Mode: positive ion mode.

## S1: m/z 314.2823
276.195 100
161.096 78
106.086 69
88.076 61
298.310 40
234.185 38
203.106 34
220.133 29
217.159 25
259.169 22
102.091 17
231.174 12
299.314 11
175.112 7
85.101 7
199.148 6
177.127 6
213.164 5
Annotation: Fragments with one fitting formula: 106.086 C4H12NO2+, 88.076 C4H10NO+, 85.101 C6H13+. No confident formula. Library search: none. tR 9.8 min.

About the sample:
Source given for the study: environmental samples
Acquired on: Q Exactive
Preparation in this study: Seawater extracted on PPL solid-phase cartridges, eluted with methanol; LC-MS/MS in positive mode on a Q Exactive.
Method: positive mode
Material: seawater dissolved organic matter
Extract: PPL solid-phase extraction
Data set: Marine DOM Hawaii K-Bay Survey
Accession: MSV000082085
